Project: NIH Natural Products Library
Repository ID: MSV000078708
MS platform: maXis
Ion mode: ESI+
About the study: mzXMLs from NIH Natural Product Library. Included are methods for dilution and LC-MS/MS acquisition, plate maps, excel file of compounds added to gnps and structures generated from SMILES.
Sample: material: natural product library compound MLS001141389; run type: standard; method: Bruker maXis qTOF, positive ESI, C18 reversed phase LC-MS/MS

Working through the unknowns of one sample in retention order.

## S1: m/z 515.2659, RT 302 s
Mz 102.090 Int 3
Mz 245.104 Int 5 <C12H13N4O2+>
Mz 246.091 Int 2
Mz 271.088 Int 83 <C18H11N2O+>
Mz 272.091 Int 14
Mz 273.103 Int 100 <C18H13N2O+>
Mz 274.106 Int 24
Mz 299.084 Int 4
Mz 300.089 Int 2
Mz 301.097 Int 4
Mz 386.184 Int 6 <C24H24N3O2+>
Mz 387.191 Int 4
Annotation: Ion C30H35N4O4+, likely [M+H]+ of C30H34N4O4; structure open. (p = 0.99).
Candidates for C30H34N4O4 [M+H]+, with the chance of each: 0.10 CCC(C)C(NC(=O)C1Cc2c([nH]c3ccccc23)C2c3ccccc3C(=O)N12)C(=O)NCC1CCCO1; 0.90 none of these

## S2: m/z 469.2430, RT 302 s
Mz 162.098 Int 16
Mz 188.065 Int 17
Mz 190.087 Int 61 <C11H12NO2+>
Mz 231.113 Int 62 <C13H15N2O2+>
Mz 232.117 Int 33 <C10H18NO5+>
Mz 243.890 Int 16
Mz 257.126 Int 48
Mz 258.130 Int 24
Mz 271.083 Int 16 <C13H11N4O3+>
Mz 271.111 Int 22 <C15H15N2O3+>
Mz 272.087 Int 17
Mz 295.075 Int 18 <C16H11N2O4+>
Mz 295.099 Int 22 <C18H15O4+>
Mz 295.198 Int 17
Mz 300.134 Int 100 <C16H18N3O3+>
Mz 311.089 Int 19 <C18H15O5+>
Mz 328.136 Int 74 <C22H18NO2+>
Mz 358.816 Int 19
Annotation: Tentative composition C25H33N4O5+. (p = 0.59)

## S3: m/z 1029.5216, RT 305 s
Mz 102.091 Int 32 <C5H12NO+>
Mz 116.090 Int 9
Mz 271.088 Int 19
Mz 272.089 Int 9
Mz 273.105 Int 55
Mz 274.106 Int 13
Mz 275.105 Int 11
Mz 301.098 Int 19
Mz 302.102 Int 11
Mz 386.190 Int 100
Mz 387.186 Int 28
Mz 408.172 Int 9
Mz 414.181 Int 12
Mz 415.181 Int 11
Mz 513.253 Int 12
Mz 515.270 Int 10
Mz 537.250 Int 35
Mz 538.251 Int 13
Annotation: [2M+H]+ of C30H34N4O4; a weak lead is CC(C)CC(NC(=O)C1Cc2c([nH]c3ccccc23)C2c3ccccc3C(=O)N12)C(=O)NCC1CCCO1 or something close to it. This ion alone may not settle the call. (p = 0.62)

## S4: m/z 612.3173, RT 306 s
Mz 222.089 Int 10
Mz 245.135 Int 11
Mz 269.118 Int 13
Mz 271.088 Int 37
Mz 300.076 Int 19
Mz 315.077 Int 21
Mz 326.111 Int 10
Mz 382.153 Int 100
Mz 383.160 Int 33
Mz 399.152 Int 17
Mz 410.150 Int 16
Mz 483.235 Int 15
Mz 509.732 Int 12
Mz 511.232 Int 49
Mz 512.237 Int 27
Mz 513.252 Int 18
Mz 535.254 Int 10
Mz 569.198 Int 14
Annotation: Tentative formulas, best first: C34H46NO9+ 0.11. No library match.

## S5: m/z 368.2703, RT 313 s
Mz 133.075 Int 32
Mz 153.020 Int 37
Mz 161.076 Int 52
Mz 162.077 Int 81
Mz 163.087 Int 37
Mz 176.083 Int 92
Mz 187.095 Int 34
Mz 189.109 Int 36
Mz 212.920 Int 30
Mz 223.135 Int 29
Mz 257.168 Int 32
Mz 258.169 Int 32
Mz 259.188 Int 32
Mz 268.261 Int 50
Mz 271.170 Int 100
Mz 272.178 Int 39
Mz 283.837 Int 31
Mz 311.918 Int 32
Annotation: Formula: undetermined. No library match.

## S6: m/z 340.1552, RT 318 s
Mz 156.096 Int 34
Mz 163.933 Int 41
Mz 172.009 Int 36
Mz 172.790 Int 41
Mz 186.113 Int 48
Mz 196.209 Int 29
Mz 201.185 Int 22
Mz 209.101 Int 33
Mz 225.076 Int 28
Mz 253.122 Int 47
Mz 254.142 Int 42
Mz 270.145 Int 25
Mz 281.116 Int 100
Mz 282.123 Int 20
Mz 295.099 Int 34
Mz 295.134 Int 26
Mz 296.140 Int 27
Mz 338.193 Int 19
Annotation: Neutral losses: CH3NO to 295.134, C2H7N to 295.099. Formula: undetermined. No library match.

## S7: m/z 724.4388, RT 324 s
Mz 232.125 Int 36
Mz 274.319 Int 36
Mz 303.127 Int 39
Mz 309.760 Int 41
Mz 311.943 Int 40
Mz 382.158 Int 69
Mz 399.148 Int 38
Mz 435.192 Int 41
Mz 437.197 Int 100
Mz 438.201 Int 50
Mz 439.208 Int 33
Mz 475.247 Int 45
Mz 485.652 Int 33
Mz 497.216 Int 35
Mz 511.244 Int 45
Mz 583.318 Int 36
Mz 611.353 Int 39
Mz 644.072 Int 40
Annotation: Tentative formulas, best first: C35H67NO12P+ 0.16. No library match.

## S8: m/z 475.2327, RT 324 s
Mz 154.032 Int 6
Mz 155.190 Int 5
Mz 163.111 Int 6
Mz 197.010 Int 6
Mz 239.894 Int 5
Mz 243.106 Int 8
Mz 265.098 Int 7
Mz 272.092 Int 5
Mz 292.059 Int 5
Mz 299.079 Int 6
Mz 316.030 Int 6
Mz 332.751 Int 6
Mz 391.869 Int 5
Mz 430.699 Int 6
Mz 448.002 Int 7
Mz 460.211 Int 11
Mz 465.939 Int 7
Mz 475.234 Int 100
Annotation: Composition C25H32N4NaO4+; not identified further. This ion alone may not settle the call.

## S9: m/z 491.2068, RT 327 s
Mz 160.077 Int 47 <C10H10NO+>
Mz 186.883 Int 57
Mz 187.046 Int 51 <C5H7N4O4+>
Mz 235.894 Int 50
Mz 243.112 Int 100
Mz 284.089 Int 58
Mz 299.751 Int 51
Mz 320.116 Int 60
Mz 359.133 Int 57
Mz 367.650 Int 52
Mz 386.110 Int 47
Mz 395.113 Int 76
Mz 424.176 Int 50
Mz 431.131 Int 69
Mz 472.231 Int 55
Mz 472.729 Int 64
Mz 473.242 Int 52
Mz 491.202 Int 54 <C25H32KN4O4+ (precursor)>
Annotation: Ion C25H32KN4O4+, likely [M+K]+ of C25H32N4O4; structure open. This ion alone may not settle the call. (p = 0.78)

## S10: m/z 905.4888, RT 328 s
Mz 277.784 Int 3
Mz 284.140 Int 36 <C16H18N3O2+>
Mz 285.141 Int 5
Mz 305.748 Int 3
Mz 312.135 Int 100
Mz 313.138 Int 23
Mz 314.146 Int 3
Mz 339.150 Int 5
Mz 340.129 Int 10
Mz 340.213 Int 2
Mz 341.145 Int 6
Mz 357.154 Int 10
Mz 358.162 Int 3
Mz 453.250 Int 82
Mz 454.252 Int 16
Mz 457.165 Int 2
Mz 475.227 Int 4
Mz 585.073 Int 2
Annotation: Ion C50H65N8O8+, likely [2M+H]+ of C25H32N4O4; structure open. This ion alone may not settle the call. (p = 0.80)

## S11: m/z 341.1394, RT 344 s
Mz 104.061 Int 4
Mz 155.087 Int 5 <C12H11+>
Mz 182.106 Int 3
Mz 203.229 Int 4
Mz 211.122 Int 3
Mz 225.094 Int 28 <C15H13O2+>
Mz 225.131 Int 3
Mz 228.118 Int 6
Mz 252.130 Int 4
Mz 253.086 Int 5 <C16H13O3+>
Mz 253.123 Int 73 <C17H17O2+>
Mz 254.129 Int 7
Mz 267.142 Int 5 <C18H19O2+>
Mz 281.118 Int 100 <C18H17O3+>
Mz 282.124 Int 8
Mz 283.128 Int 4
Mz 295.135 Int 12 <C19H19O3+>
Mz 296.147 Int 6
Annotation: Tentatively Cc1c(CCC(=O)O)c(=O)oc2c(C)c3oc4c(c3cc12)CCCC4 (C20H20O5, [M+H]+). (p = 0.65).
Candidates for C20H20O5 [M+H]+, with the chance of each: 0.65 Cc1c(CCC(=O)O)c(=O)oc2c(C)c3oc4c(c3cc12)CCCC4; 0.35 none of these

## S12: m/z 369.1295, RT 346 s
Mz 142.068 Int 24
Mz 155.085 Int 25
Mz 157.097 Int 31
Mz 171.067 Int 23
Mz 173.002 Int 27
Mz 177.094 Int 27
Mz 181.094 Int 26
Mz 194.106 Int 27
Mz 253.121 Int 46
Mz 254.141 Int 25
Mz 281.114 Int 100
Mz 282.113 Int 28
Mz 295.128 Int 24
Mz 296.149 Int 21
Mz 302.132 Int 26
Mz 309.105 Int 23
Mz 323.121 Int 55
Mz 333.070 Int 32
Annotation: Neutral losses: C2H2O3 to 295.128. Tentative formulas, best first: C20H21N2O3S+ 0.17. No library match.

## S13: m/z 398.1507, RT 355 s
Mz 105.876 Int 12
Mz 119.085 Int 12 <C9H11+>
Mz 133.981 Int 12
Mz 160.995 Int 10
Mz 217.023 Int 12
Mz 222.903 Int 12
Mz 241.074 Int 16
Mz 268.965 Int 15
Mz 269.072 Int 81
Mz 270.077 Int 24
Mz 283.247 Int 12
Mz 286.199 Int 11
Mz 287.082 Int 100 <C18H11N2O2+>
Mz 288.086 Int 36
Mz 289.085 Int 10
Mz 292.084 Int 17
Mz 315.084 Int 13
Mz 335.202 Int 10
Annotation: Tentative composition C24H20N3O3+. (p = 0.58).
Candidates for C24H19N3O3 [M+H]+, with the chance of each: 0.31 O=C(NCC1CCCO1)c1cc2c3ccccc3n3c(=O)c4ccccc4c(n1)c23; 0.69 none of these

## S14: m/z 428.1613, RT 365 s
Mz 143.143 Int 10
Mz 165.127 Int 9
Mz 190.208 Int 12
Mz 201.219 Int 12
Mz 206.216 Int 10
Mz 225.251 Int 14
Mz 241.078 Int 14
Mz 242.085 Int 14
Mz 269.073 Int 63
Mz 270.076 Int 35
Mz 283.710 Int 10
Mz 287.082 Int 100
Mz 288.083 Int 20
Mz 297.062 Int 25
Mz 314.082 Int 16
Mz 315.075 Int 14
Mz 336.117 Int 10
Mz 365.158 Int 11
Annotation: Tentative formulas, best first: C22H26N3O4S+ 0.13. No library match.

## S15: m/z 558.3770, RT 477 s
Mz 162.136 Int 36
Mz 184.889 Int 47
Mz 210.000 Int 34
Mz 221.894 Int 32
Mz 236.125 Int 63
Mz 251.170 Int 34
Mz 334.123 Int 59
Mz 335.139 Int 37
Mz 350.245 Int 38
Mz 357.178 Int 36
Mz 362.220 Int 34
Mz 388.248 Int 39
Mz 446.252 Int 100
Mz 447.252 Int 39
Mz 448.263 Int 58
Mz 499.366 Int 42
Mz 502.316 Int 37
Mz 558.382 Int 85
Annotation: Neutral losses: C4H8 to 502.316. Formula: undetermined. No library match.

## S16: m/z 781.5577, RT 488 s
Mz 125.907 Int 4
Mz 129.982 Int 4
Mz 171.004 Int 6
Mz 185.113 Int 4
Mz 189.020 Int 8
Mz 240.094 Int 4
Mz 281.856 Int 4
Mz 283.703 Int 4
Mz 301.140 Int 16
Mz 302.146 Int 5
Mz 391.281 Int 53 <C24H39O4+>
Mz 392.284 Int 13
Mz 393.290 Int 6
Mz 403.985 Int 4
Mz 413.267 Int 100 <C26H37O4+>
Mz 414.268 Int 32
Mz 415.276 Int 12
Mz 493.238 Int 4
Annotation: Tentative composition C48H77O8+. This ion alone may not settle the call. (p = 0.61)

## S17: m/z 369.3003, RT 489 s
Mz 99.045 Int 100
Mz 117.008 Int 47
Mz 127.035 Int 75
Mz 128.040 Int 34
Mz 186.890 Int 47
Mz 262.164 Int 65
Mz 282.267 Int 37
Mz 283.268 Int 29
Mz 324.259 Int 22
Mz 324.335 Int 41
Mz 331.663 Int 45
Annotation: Ion C22H41O4+, likely [M+H]+ of C22H40O4; structure open.
